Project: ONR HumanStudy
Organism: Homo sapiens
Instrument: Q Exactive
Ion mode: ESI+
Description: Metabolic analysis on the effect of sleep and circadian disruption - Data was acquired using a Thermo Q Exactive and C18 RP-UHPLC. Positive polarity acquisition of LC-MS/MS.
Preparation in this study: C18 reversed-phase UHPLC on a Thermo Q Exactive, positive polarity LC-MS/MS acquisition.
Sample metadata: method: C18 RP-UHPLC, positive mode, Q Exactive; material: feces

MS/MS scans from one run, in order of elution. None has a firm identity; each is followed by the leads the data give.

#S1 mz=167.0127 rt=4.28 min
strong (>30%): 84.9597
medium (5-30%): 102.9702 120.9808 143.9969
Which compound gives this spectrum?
Likely inorganic or metal-containing ion. Estimated probability 0.80.

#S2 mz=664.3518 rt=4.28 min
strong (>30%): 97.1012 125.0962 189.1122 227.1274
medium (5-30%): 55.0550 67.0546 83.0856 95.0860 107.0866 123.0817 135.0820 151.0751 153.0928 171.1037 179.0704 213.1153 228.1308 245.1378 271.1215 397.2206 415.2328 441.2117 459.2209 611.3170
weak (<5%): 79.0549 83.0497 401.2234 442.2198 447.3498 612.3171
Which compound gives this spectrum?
Best ion formula, uncertain: C31H54NO14+. Estimated probability 0.59.
Peak formulas, by exact mass: 55.0550: C4H7+; 67.0546: C5H7+; 79.0549: C6H7+; 83.0497: C5H7O+; 83.0856: C6H11+; 95.0860: C7H11+; 97.1012: C7H13+; 107.0866: C8H11+; 123.0817: C8H11O+; 125.0962: C8H13O+; 151.0751: C9H11O2+; 179.0704: C10H11O3+; 189.1122: C9H17O4+; 227.1274: C12H19O4+; 245.1378: C12H21O5+; 397.2206: C21H33O7+; 415.2328: C21H35O8+; 441.2117: C22H33O9+; 447.3498: C28H47O4+; 459.2209: C22H35O10+; 612.3171: C27H50NO14+ (loss of C4H4)

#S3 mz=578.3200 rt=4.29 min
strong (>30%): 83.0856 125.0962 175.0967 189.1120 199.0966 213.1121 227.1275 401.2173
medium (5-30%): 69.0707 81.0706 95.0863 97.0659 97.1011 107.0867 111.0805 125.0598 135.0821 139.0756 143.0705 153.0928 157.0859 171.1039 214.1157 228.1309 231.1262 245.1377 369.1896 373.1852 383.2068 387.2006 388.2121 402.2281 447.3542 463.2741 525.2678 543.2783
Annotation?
Best ion formula, uncertain: C27H48NO12+.
Peak formulas, by exact mass: 69.0707: C5H9+; 81.0706: C6H9+; 83.0856: C6H11+; 95.0863: C7H11+; 97.0659: C6H9O+; 97.1011: C7H13+; 107.0867: C8H11+; 111.0805: C7H11O+; 125.0598: C7H9O2+; 125.0962: C8H13O+; 139.0756: C8H11O2+; 143.0705: C7H11O3+; 157.0859: C8H13O3+; 175.0967: C8H15O4+; 189.1120: C9H17O4+; 199.0966: C10H15O4+; 213.1121: C11H17O4+; 227.1275: C12H19O4+; 245.1377: C12H21O5+; 369.1896: C19H29O7+; 373.1852: C18H29O8+; 383.2068: C20H31O7+; 387.2006: C19H31O8+; 401.2173: C20H33O8+; 525.2678: C27H41O10+ (loss of 2 H2O + NH3); 543.2783: C27H43O11+ (loss of H2O + NH3)

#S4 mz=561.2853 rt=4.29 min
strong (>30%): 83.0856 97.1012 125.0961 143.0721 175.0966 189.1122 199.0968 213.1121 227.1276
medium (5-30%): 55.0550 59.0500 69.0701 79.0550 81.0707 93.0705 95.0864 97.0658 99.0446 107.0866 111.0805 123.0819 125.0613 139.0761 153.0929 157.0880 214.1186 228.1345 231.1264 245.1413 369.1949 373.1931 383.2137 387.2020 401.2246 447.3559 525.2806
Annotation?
Best ion formula, uncertain: C27H45O12+.
Peak formulas, by exact mass: 55.0550: C4H7+; 59.0500: C3H7O+; 69.0701: C5H9+; 79.0550: C6H7+; 81.0707: C6H9+; 83.0856: C6H11+; 93.0705: C7H9+; 95.0864: C7H11+; 97.0658: C6H9O+; 97.1012: C7H13+; 99.0446: C5H7O2+; 107.0866: C8H11+; 111.0805: C7H11O+; 125.0961: C8H13O+; 139.0761: C8H11O2+; 175.0966: C8H15O4+; 189.1122: C9H17O4+; 199.0968: C10H15O4+; 213.1121: C11H17O4+; 227.1276: C12H19O4+; 387.2020: C19H31O8+

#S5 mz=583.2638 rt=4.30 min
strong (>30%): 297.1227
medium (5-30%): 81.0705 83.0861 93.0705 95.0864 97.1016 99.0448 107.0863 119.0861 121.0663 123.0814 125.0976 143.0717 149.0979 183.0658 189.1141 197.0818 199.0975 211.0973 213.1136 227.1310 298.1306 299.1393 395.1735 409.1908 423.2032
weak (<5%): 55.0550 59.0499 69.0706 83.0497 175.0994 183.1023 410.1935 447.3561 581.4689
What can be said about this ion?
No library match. Formula: undetermined. Fragments with one fitting formula: 123.0814 C8H11O+, 119.0861 C9H11+, 107.0863 C8H11+, 97.1016 C7H13+, 95.0864 C7H11+, 93.0705 C7H9+, 83.0861 C6H11+, 81.0705 C6H9+.

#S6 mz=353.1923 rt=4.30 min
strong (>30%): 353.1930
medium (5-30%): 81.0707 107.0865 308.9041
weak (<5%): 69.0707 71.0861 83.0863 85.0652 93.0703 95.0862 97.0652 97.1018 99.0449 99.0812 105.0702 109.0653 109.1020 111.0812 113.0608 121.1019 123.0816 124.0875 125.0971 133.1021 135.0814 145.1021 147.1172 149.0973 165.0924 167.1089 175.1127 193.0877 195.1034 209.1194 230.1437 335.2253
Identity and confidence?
Likely formula C19H28O6 ([M+H]+, ion C19H29O6+). A better scan would help confirm this. Estimated probability 0.72.
Peak formulas, by exact mass: 69.0707: C5H9+; 71.0861: C5H11+; 81.0707: C6H9+; 83.0863: C6H11+; 85.0652: C5H9O+; 93.0703: C7H9+; 95.0862: C7H11+; 97.0652: C6H9O+; 97.1018: C7H13+; 99.0449: C5H7O2+; 99.0812: C6H11O+; 105.0702: C8H9+; 107.0865: C8H11+; 109.0653: C7H9O+; 109.1020: C8H13+; 111.0812: C7H11O+; 113.0608: C6H9O2+; 121.1019: C9H13+; 123.0816: C8H11O+; 125.0971: C8H13O+; 133.1021: C10H13+; 135.0814: C9H11O+; 145.1021: C11H13+; 147.1172: C11H15+; 149.0973: C10H13O+; 165.0924: C10H13O2+; 175.1127: C12H15O+; 353.1930: precursor

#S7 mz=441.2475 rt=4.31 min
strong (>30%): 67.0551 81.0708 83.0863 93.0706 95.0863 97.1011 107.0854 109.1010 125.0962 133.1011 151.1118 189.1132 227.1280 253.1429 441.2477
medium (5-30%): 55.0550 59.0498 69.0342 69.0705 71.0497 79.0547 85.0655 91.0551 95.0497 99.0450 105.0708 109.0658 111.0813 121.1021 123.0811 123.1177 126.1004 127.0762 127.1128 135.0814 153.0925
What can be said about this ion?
Best ion formula, uncertain: C23H37O8+. May be an in-source fragment. Estimated probability 0.60.
Peak formulas, by exact mass: 55.0550: C4H7+; 59.0498: C3H7O+; 67.0551: C5H7+; 69.0342: C4H5O+; 69.0705: C5H9+; 71.0497: C4H7O+; 79.0547: C6H7+; 81.0708: C6H9+; 83.0863: C6H11+; 85.0655: C5H9O+; 91.0551: C7H7+; 93.0706: C7H9+; 95.0497: C6H7O+; 95.0863: C7H11+; 97.1011: C7H13+; 99.0450: C5H7O2+; 105.0708: C8H9+; 107.0854: C8H11+; 109.0658: C7H9O+; 109.1010: C8H13+; 111.0813: C7H11O+; 121.1021: C9H13+; 123.0811: C8H11O+; 123.1177: C9H15+; 125.0962: C8H13O+; 127.0762: C7H11O2+; 127.1128: C8H15O+; 133.1011: C10H13+; 135.0814: C9H11O+; 151.1118: C10H15O+; 189.1132: C9H17O4+; 227.1280: C12H19O4+; 253.1429: C14H21O4+; 441.2477: precursor

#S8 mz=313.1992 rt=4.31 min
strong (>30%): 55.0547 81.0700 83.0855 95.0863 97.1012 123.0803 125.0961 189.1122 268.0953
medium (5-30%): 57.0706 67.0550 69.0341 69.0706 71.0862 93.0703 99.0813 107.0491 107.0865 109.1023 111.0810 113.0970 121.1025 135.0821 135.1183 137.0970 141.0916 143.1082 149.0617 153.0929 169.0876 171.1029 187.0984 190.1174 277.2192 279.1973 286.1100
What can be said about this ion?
Best ion formula, uncertain: C17H29O5+. Estimated probability 0.88.
Peak formulas, by exact mass: 55.0547: C4H7+; 57.0706: C4H9+; 67.0550: C5H7+; 69.0341: C4H5O+; 69.0706: C5H9+; 71.0862: C5H11+; 81.0700: C6H9+; 83.0855: C6H11+; 93.0703: C7H9+; 95.0863: C7H11+; 97.1012: C7H13+; 99.0813: C6H11O+; 107.0491: C7H7O+; 107.0865: C8H11+; 109.1023: C8H13+; 111.0810: C7H11O+; 113.0970: C7H13O+; 121.1025: C9H13+; 123.0803: C8H11O+; 125.0961: C8H13O+; 137.0970: C9H13O+; 141.0916: C8H13O2+; 171.1029: C9H15O3+; 189.1122: C9H17O4+
